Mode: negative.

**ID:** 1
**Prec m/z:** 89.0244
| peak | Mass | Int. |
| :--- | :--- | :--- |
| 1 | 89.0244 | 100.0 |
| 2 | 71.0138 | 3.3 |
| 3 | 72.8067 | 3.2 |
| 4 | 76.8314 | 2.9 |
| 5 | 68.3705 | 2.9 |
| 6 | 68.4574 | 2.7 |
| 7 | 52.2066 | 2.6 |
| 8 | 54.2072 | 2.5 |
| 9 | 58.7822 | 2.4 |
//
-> Ion formula C3H5O3-; adduct and structure open. A better scan would help confirm this. RT 653 s. CE 40.

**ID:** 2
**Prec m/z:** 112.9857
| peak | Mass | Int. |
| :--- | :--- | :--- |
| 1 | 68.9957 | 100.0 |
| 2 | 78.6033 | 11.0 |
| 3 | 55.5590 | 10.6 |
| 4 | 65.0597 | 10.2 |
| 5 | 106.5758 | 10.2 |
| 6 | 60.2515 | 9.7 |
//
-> Likely Trifluoroacetic acid, O=C(O)C(F)(F)F (C2HF3O2, [M-H]-). Class: Carboxylic acids and derivatives. A better scan would help confirm this. Estimated probability 0.78. RT 655 s. CE 40.
Chance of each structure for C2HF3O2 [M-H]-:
  Trifluoroacetic acid, O=C(O)C(F)(F)F (78%)
  not listed (22%)
Peaks:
  68.9957 CF3- (loss of CO2)

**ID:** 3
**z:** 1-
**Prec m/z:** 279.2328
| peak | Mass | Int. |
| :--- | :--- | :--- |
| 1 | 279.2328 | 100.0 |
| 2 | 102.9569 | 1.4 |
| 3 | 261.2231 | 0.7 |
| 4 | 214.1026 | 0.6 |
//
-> Ion formula C18H31O2-; adduct and structure open. May be an in-source fragment. RT 656 s. CE 40.

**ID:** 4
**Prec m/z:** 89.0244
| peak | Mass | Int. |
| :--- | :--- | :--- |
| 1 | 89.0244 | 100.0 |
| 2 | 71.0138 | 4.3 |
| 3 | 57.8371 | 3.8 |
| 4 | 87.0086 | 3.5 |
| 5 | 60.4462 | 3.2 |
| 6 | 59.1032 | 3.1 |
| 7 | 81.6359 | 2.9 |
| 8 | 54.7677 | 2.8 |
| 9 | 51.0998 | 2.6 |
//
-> Ion formula C3H5O3-; adduct and structure open. A better scan would help confirm this. RT 660 s. CE 40.

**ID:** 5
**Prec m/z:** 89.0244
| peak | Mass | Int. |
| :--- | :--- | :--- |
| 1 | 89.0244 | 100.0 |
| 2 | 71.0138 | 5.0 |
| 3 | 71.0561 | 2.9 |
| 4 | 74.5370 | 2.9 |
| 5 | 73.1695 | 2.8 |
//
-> Ion C3H5O3-, likely [M-H]- of C3H6O3; structure open. RT 667 s. CE 40.

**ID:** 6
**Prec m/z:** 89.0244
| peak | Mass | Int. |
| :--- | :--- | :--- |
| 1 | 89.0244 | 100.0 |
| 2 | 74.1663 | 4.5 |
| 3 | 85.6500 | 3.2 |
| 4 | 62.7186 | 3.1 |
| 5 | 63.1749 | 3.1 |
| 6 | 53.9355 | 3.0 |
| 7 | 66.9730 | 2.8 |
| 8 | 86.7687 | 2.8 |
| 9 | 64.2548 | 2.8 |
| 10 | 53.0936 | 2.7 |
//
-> Ion formula C3H5O3-; adduct and structure open. A better scan would help confirm this. RT 670 s. CE 40.

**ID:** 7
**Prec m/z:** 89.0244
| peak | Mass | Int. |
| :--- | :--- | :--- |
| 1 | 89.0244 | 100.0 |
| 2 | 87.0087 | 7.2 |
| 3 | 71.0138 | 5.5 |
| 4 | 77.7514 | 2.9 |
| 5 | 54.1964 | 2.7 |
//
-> Ion formula C3H5O3-; adduct and structure open. A better scan would help confirm this. RT 674 s. CE 40.

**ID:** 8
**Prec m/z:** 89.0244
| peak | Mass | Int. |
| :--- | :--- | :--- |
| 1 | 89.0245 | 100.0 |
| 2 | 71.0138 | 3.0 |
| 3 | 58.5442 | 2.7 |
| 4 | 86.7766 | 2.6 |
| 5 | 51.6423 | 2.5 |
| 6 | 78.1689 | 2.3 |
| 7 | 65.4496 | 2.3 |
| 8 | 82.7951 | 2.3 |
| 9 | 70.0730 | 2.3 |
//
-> Best ion formula, uncertain: C3H5O3-. RT 677 s. CE 40.

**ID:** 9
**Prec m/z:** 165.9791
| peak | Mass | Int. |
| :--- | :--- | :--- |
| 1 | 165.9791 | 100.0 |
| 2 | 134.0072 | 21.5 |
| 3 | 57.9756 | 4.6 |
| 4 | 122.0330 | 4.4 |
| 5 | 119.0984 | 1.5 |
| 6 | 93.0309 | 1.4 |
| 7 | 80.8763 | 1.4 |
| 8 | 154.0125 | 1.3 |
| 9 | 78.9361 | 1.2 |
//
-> Tentative formulas, best first: C7H4NS2- 0.90. The first would be C7H5NS2 as [M-H]-. If C7H4NS2-: peaks explained: 134.0072 C7H4NS-, 57.9756 CNS-. RT 679 s. CE 40.

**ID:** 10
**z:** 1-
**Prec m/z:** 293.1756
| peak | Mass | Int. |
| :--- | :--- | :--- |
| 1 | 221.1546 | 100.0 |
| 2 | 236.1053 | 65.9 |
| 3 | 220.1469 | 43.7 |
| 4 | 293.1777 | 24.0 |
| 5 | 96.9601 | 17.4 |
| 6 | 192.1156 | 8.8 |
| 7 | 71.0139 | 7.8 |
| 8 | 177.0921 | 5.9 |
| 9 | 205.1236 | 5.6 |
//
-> Likely CC(C)(C)C1=CC(O)(CCC(=O)O)C=C(C(C)(C)C)C1=O or a close isomer (C17H26O4, [M-H]-). Class: Prenol lipids. Estimated probability 0.81. RT 679 s. CE 40.
Chance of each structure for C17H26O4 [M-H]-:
  CC(C)(C)C1=CC(O)(CCC(=O)O)C=C(C(C)(C)C)C1=O (43%)
  not listed (57%)
Peaks:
  71.0139 C3H3O2-
  177.0921 C11H13O2-
  205.1236 C13H17O2- (loss of C4H8O2)
  220.1469 C14H20O2-•
  221.1546 C14H21O2- (loss of C3H4O2)
  236.1053 C13H16O4-•
  293.1777 C17H25O4- (precursor)

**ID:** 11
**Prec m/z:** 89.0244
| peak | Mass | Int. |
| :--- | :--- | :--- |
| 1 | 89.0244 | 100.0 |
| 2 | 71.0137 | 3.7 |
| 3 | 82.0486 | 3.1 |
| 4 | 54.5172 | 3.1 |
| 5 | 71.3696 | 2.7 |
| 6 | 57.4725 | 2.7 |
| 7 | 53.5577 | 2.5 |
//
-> Ion formula C3H5O3-; adduct and structure open. A better scan would help confirm this. RT 684 s. CE 40.

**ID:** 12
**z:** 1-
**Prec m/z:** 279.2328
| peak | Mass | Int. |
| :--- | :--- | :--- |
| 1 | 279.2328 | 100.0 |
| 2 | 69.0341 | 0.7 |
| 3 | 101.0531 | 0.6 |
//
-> Ion formula C18H31O2-; adduct and structure open. A better scan would help confirm this. Estimated probability 0.92. RT 687 s. CE 40.
Peaks:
  69.0341 C4H5O-
  279.2328 C18H31O2- (precursor)

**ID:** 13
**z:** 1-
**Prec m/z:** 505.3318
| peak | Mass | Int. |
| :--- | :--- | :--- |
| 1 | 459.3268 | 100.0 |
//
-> Best ion formula, uncertain: C33H45O4-. A better scan would help confirm this. Estimated probability 0.69. RT 688 s. CE 40.
Peaks:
  459.3268 C32H43O2- (loss of CH2O2)

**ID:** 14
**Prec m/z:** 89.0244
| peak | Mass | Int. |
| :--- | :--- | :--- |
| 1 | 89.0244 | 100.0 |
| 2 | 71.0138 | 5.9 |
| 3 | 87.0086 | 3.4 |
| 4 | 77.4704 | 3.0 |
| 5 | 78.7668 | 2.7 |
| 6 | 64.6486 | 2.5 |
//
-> Ion formula C3H5O3-; adduct and structure open. A better scan would help confirm this. RT 688 s. CE 40.

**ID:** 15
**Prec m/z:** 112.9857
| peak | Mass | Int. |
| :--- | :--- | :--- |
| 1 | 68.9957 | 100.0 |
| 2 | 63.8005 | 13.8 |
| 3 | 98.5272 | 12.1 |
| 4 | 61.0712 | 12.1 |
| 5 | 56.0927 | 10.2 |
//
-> Likely Trifluoroacetic acid, O=C(O)C(F)(F)F (C2HF3O2, [M-H]-). Class: Carboxylic acids and derivatives. A better scan would help confirm this. Estimated probability 0.77. RT 690 s. CE 40.
Chance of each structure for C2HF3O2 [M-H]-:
  Trifluoroacetic acid, O=C(O)C(F)(F)F (77%)
  not listed (23%)
Peaks:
  68.9957 CF3- (loss of CO2)

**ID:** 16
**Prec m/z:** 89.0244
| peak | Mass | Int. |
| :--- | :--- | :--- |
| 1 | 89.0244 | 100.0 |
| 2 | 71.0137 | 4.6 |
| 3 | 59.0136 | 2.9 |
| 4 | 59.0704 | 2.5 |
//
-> Ion C3H5O3-, likely [M-H]- of C3H6O3; structure open. Estimated probability 0.90. RT 691 s. CE 40.
Chance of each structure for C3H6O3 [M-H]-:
  2-(hydroxymethyl)oxiran-2-ol, OCC1(O)CO1 (30%)
  Glyceraldehyde, O=CC(O)CO (16%)
  not listed (54%)
Peaks:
  59.0136 C2H3O2- (loss of CH2O)
  71.0137 C3H3O2- (loss of H2O)
  89.0244 C3H5O3- (precursor)

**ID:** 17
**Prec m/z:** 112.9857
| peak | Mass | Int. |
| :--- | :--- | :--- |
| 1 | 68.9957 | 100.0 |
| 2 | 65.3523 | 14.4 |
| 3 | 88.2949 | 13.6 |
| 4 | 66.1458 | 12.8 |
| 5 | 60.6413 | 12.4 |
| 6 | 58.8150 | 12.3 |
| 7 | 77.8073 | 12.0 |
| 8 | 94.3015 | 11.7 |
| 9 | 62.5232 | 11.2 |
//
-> Ion formula C2F3O2-; adduct and structure open. A better scan would help confirm this. RT 693 s. CE 40.

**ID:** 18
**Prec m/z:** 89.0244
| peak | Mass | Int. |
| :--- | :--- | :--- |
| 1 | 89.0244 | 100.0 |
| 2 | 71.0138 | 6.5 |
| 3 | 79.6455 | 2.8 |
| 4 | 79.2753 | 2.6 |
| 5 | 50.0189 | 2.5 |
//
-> Ion C3H5O3-, likely [M-H]- of C3H6O3; structure open. RT 695 s. CE 40.

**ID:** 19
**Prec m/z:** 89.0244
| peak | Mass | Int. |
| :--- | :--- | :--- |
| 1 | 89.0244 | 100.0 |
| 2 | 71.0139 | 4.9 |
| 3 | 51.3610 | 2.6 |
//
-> Ion C3H5O3-, likely [M-H]- of C3H6O3; structure open. A better scan would help confirm this. Estimated probability 0.84. RT 699 s. CE 40.
Chance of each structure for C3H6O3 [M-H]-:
  Dihydroxyacetone, O=C(CO)CO (13%)
  Lactic acid, CC(O)C(=O)O (9%)
  not listed (78%)
Peaks:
  71.0139 C3H3O2- (loss of H2O)
  89.0244 C3H5O3- (precursor)

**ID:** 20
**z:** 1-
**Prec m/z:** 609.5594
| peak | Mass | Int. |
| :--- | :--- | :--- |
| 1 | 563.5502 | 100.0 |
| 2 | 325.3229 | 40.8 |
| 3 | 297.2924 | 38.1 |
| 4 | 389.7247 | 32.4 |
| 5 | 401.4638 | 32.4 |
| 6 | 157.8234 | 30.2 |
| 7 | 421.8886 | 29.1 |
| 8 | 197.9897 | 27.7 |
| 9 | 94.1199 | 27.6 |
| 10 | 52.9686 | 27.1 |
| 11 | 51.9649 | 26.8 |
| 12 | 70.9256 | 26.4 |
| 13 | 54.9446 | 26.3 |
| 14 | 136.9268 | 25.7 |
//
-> Best ion formula, uncertain: C37H73N2O4-. Some main peaks are unassigned, so the spectrum may be mixed. RT 701 s. CE 40.

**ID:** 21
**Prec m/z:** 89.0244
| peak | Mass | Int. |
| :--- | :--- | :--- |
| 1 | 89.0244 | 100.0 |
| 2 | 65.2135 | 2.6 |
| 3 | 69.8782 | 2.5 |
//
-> Ion formula C3H5O3-; adduct and structure open. A better scan would help confirm this. RT 702 s. CE 40.

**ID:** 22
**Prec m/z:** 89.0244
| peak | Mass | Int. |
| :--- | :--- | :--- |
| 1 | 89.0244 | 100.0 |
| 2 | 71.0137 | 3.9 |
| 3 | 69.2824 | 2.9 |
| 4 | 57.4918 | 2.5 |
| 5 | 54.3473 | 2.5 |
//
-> Ion formula C3H5O3-; adduct and structure open. A better scan would help confirm this. RT 705 s. CE 40.

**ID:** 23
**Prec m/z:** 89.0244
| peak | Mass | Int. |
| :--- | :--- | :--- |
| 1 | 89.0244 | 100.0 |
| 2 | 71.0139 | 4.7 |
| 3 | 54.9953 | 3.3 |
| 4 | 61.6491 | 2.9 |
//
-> [M-H]- of C3H6O3; best candidate, uncertain: Lactic acid, CC(O)C(=O)O. RT 709 s. CE 40.

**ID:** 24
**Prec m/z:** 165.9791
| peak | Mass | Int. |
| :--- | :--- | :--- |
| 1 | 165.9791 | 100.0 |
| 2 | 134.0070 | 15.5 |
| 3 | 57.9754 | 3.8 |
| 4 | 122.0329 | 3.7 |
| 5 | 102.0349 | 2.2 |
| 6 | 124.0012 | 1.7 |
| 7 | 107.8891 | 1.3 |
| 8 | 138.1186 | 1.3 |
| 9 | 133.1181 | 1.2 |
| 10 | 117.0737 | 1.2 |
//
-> Tentative formulas, best first: C7H4NS2- 0.91. The first would be C7H5NS2 as [M-H]-. If C7H4NS2-: peaks explained: 134.0070 C7H4NS-, 102.0349 C7H4N-, 57.9754 CNS-. RT 710 s. CE 40.

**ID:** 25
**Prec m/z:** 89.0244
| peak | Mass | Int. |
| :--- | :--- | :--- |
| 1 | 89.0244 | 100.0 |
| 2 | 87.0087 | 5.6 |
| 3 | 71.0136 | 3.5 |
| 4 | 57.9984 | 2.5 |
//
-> Ion C3H5O3-, likely [M-H]- of C3H6O3; structure open. RT 712 s. CE 40.

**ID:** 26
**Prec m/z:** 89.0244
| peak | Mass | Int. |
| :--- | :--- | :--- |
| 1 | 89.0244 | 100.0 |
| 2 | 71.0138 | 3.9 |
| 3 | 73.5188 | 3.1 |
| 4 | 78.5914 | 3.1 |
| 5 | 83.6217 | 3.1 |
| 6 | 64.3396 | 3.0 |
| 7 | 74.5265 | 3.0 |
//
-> Ion formula C3H5O3-; adduct and structure open. A better scan would help confirm this. RT 719 s. CE 40.

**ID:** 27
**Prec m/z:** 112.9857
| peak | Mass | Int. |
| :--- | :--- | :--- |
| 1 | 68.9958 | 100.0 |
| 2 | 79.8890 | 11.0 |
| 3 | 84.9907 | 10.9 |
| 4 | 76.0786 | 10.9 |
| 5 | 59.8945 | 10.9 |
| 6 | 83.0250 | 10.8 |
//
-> Likely Trifluoroacetic acid, O=C(O)C(F)(F)F (C2HF3O2, [M-H]-). Estimated probability 0.76. RT 721 s. CE 40.
Chance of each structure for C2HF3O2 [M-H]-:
  Trifluoroacetic acid, O=C(O)C(F)(F)F (76%)
  not listed (24%)
Peaks:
  68.9958 CF3- (loss of CO2)
  84.9907 CF3O- (loss of CO)

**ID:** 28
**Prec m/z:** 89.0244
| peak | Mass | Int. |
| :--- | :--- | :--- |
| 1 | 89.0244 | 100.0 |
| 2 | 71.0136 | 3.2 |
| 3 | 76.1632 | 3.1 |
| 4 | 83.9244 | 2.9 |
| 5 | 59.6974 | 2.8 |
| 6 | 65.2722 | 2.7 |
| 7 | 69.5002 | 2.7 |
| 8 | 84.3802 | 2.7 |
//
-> Ion formula C3H5O3-; adduct and structure open. A better scan would help confirm this. RT 723 s. CE 40.

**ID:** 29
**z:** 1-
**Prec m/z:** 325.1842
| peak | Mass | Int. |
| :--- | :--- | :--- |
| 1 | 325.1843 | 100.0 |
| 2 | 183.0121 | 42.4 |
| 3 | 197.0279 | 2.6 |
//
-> Tentatively 4-dodecan-6-ylbenzenesulfonic acid, CCCCCCC(CCCCC)c1ccc(S(=O)(=O)O)cc1 or a related isomer (C18H30O3S, [M-H]-). Class: Benzene and substituted derivatives. Estimated probability 0.51. RT 723 s. CE 40.
Chance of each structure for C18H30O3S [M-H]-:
  4-dodecan-3-ylbenzenesulfonic acid, CCCCCCCCCC(CC)c1ccc(S(=O)(=O)O)cc1 (30%)
  4-dodecan-2-ylbenzenesulfonic acid, CCCCCCCCCCC(C)c1ccc(S(=O)(=O)O)cc1 (9%)
  4-dodecan-6-ylbenzenesulfonic acid, CCCCCCC(CCCCC)c1ccc(S(=O)(=O)O)cc1 (3%)
  4-(4,6,8-trimethylnonan-3-yl)benzenesulfonic acid, CCC(c1ccc(S(=O)(=O)O)cc1)C(C)CC(C)CC(C)C (3%)
  not listed (55%)
Peaks:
  183.0121 C8H7O3S-
  197.0279 C9H9O3S-
  325.1843 C18H29O3S- (precursor)

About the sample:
Species: Mus musculus
Instrument: Thermo Q Exactive HF hybrid Orbitrap
Preparation in this study: Tissue homogenized in methanol-acetonitrile-water, freeze-dried, redissolved in 50% methanol; UPLC BEH C18 with Q Exactive HF, positive and negative mode, DDA MS1 120,000 resolution, m/z 70-1050.
Study design: Metabolomics of mouse brown adipose tissue after two days of cold exposure compared with room-temperature controls. The design asks how acute cold changes the brown fat metabolome in wild-type mice.
Treatment: room temperature control 23 C
Method: negative mode, BEH C18
Time: 2 days
Material: brown adipose tissue
Genotype: wild type
Title: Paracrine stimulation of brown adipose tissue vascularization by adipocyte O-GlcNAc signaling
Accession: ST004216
